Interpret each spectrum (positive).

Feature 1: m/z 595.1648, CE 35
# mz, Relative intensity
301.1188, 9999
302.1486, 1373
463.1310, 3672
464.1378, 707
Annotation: Tentative composition C27H31O15+. This scan alone may not settle the call. Some main peaks are unassigned, so the spectrum may be mixed. tR 2776 s.

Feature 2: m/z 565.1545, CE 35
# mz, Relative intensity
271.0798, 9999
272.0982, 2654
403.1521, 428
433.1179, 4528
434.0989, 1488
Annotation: Tentative composition C26H29O14+. This scan alone may not settle the call. tR 2776 s.

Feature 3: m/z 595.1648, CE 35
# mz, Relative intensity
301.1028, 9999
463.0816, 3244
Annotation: Tentative composition C27H31O15+. This scan alone may not settle the call. tR 2777 s.

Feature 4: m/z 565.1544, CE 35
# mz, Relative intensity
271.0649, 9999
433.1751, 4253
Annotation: Tentative composition C26H29O14+. This scan alone may not settle the call. tR 2777 s.
Possible structures (probability): Apiin, O=c1cc(-c2ccc(O)cc2)oc2cc(OC3OC(CO)C(O)C(O)C3OC3OCC(O)(CO)C3O)cc(O)c12 as [M+H]+ (26%); Pelargonidin 3-lathyroside, OCC1OC(Oc2cc3c(O)cc(O)cc3[o+]c2-c2ccc(O)cc2)C(OC2OCC(O)C(O)C2O)C(O)C1O as [M]+ (5%); O=c1cc(-c2ccc(OC3OC(CO)C(OC4OC(CO)C(O)C4O)C(O)C3O)cc2)oc2cc(O)cc(O)c12 as [M+H]+ (3%); other (66%)
Peak assignments: 271.0649 C8H15O10+

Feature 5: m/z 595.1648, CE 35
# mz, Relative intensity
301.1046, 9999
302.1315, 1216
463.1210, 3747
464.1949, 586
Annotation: The ion is C27H31O15+. This scan alone may not settle the call. tR 2777 s.

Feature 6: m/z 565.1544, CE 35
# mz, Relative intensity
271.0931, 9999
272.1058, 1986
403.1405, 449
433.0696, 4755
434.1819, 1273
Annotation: Tentative composition C26H29O14+. This scan alone may not settle the call. Some main peaks are unassigned, so the spectrum may be mixed. tR 2777 s.

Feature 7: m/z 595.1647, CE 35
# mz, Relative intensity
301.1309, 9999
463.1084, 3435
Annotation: The ion is C27H31O15+. This scan alone may not settle the call. tR 2778 s.

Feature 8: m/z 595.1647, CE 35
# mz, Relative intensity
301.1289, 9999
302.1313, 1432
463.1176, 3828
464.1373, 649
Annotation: The ion is C27H31O15+. This scan alone may not settle the call. tR 2779 s.
Peak assignments: 301.1289 C14H21O7+

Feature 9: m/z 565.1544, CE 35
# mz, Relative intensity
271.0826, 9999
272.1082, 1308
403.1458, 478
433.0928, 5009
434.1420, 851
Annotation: Tentative composition C26H29O14+. tR 2779 s.

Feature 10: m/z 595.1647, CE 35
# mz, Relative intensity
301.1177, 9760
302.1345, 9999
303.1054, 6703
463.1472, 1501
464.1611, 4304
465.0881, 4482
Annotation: The ion is C27H31O15+. This scan alone may not settle the call. tR 2779 s.

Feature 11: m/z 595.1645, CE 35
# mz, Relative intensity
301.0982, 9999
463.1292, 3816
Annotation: Tentative composition C27H31O15+. This scan alone may not settle the call. tR 2780 s.

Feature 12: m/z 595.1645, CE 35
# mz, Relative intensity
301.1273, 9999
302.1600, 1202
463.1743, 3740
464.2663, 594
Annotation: Tentative composition C27H31O15+. This scan alone may not settle the call. tR 2780 s.
Peak assignments: 301.1273 C14H21O7+

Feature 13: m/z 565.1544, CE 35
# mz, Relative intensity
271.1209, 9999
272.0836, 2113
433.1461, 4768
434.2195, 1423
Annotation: The ion is C26H29O14+. This scan alone may not settle the call. Some main peaks are unassigned, so the spectrum may be mixed. tR 2781 s.

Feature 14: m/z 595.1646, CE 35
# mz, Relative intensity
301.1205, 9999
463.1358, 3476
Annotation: Tentative composition C27H31O15+. This scan alone may not settle the call. tR 2781 s.

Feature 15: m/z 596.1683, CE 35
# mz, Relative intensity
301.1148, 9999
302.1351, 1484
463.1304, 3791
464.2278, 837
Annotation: The ion is C27H31O15+. The selected precursor is its M+1 isotope peak. tR 2781 s.

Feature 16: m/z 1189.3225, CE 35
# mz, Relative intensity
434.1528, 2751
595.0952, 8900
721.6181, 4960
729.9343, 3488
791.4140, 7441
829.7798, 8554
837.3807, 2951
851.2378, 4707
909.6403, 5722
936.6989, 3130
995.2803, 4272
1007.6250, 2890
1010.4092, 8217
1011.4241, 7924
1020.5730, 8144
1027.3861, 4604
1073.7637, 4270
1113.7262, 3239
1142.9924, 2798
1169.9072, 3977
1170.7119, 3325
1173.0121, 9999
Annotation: Tentative composition C54H61O30+. Some main peaks are unassigned, so the spectrum may be mixed. tR 2782 s.

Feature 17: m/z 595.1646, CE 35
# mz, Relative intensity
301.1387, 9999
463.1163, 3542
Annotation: The ion is C27H31O15+. This scan alone may not settle the call. Some main peaks are unassigned, so the spectrum may be mixed. tR 2783 s.

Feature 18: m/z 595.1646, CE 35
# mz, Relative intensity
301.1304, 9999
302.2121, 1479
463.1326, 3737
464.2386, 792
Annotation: Tentative composition C27H31O15+. This scan alone may not settle the call. tR 2783 s.

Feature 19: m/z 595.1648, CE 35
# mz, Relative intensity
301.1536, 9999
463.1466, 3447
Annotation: The ion is C27H31O15+. This scan alone may not settle the call. Some main peaks are unassigned, so the spectrum may be mixed. tR 2785 s.

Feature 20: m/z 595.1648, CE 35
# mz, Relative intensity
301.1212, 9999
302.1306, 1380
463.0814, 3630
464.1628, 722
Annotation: The ion is C27H31O15+. This scan alone may not settle the call. tR 2785 s.
Peak assignments: 302.1306 C21H18O2+•; 301.1212 C21H17O2+

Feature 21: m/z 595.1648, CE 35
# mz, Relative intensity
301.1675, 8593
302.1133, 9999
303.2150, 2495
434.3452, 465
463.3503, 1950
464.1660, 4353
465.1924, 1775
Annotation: The ion is C27H31O15+. This scan alone may not settle the call. tR 2786 s.

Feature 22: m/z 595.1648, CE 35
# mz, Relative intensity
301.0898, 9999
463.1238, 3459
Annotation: The ion is C27H31O15+. This scan alone may not settle the call. tR 2786 s.

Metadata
Listed for the study as a whole: Petroselinum crispum, blank sample
Mass spectrometer: LTQ-FT (Thermo Fisher Scientific)
Sample: organism: Petroselinum crispum; cultivar: Paramount; treatment: cultivation shelf grown, 15N labeled
Title: LC-MS analysis of parsley
